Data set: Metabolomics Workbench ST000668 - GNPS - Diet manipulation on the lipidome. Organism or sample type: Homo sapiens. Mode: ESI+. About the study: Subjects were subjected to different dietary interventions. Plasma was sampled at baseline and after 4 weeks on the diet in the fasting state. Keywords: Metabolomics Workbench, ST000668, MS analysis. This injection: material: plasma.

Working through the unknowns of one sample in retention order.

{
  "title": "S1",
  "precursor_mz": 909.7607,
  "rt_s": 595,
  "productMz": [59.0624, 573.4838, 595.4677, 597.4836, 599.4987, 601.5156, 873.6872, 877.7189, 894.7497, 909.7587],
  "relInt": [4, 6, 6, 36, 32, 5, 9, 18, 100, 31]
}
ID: Tentative composition C57H101N2O6+. This ion alone may not settle the call.

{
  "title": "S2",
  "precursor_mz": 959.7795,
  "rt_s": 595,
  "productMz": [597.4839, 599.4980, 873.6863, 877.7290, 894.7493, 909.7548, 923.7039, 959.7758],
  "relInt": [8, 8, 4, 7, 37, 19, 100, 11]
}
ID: Tentative composition C61H103N2O6+. This ion alone may not settle the call. Some main peaks are unassigned, so the spectrum may be mixed.

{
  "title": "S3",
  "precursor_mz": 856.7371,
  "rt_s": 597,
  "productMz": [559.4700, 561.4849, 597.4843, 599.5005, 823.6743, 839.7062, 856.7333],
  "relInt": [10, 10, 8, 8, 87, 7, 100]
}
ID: The ion is C54H98NO6+.

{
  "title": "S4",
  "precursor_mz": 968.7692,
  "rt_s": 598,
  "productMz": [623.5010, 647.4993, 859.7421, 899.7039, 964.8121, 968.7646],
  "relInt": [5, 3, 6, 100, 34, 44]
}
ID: The ion is C63H102NO6+.

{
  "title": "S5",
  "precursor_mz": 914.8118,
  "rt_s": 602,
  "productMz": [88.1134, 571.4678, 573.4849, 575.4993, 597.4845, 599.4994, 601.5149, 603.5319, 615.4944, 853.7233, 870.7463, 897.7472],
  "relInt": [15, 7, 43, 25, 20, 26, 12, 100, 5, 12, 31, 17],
  "annotation": ["", "C37H63O4+", "C37H65O4+", "C37H67O4+", "", "C39H67O4+", "C39H69O4+", "C39H71O4+", "C39H67O5+", "", "", ""]
}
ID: Ion C58H108NO6+, likely [M+NH4]+ of C58H104O6; structure open.

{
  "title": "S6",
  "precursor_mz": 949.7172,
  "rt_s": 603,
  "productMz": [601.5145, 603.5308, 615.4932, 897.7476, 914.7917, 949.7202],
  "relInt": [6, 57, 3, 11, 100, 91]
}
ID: The ion is C61H98NaO6+. This ion alone may not settle the call.

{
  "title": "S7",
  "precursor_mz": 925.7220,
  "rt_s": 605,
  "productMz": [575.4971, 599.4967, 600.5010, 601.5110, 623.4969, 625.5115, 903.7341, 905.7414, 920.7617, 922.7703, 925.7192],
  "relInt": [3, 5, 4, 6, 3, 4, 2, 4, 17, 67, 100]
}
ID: Tentative composition C59H98NaO6+.

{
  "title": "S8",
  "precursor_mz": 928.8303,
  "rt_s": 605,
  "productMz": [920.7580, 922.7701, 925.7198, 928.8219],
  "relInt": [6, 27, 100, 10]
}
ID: Tentative composition C59H110NO6+. This scan alone may not settle the call. Some main peaks are unassigned, so the spectrum may be mixed.

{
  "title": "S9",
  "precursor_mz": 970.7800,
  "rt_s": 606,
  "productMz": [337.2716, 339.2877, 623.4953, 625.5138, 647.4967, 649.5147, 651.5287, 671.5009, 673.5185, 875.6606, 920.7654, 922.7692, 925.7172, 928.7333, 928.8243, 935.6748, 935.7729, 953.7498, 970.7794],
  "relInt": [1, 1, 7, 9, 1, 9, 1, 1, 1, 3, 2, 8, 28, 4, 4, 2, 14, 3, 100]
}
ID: Tentative composition C63H104NO6+.

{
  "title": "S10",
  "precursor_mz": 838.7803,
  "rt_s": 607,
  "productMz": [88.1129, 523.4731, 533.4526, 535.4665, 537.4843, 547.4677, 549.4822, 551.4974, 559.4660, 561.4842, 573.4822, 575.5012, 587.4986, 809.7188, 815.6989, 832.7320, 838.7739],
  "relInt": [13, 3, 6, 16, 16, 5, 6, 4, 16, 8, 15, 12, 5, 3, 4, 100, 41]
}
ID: Tentative composition C52H104NO6+. This scan alone may not settle the call.

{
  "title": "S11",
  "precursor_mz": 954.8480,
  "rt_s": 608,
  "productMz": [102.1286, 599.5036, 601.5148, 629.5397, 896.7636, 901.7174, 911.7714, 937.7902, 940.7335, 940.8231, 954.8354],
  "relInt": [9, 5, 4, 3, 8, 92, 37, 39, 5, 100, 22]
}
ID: Tentative composition C61H112NO6+. Some main peaks are unassigned, so the spectrum may be mixed.

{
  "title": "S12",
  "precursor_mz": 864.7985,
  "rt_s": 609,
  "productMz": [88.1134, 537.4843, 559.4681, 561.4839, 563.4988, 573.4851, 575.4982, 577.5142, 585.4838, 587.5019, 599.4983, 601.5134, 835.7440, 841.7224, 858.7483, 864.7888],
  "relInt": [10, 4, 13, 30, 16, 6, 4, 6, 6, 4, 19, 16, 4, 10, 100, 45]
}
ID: Tentative composition C54H106NO6+. This scan alone may not settle the call. Some main peaks are unassigned, so the spectrum may be mixed.

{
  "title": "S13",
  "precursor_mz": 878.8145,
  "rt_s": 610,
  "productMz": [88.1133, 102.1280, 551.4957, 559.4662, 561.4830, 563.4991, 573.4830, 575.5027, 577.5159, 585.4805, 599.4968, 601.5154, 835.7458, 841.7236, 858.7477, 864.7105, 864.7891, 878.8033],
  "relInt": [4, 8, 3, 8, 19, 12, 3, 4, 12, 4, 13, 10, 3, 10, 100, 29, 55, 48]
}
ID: Tentative composition C55H108NO6+.

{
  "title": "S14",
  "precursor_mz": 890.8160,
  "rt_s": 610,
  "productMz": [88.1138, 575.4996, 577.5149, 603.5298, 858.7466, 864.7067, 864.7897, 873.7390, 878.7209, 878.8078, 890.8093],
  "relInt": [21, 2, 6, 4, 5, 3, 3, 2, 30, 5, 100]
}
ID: The ion is C56H108NO6+. This scan alone may not settle the call.

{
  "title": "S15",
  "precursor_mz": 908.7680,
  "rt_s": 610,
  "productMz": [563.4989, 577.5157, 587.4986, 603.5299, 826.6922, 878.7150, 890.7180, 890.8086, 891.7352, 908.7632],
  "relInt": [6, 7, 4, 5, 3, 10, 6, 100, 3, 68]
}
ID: Tentative composition C58H102NO6+. Some main peaks are unassigned, so the spectrum may be mixed.
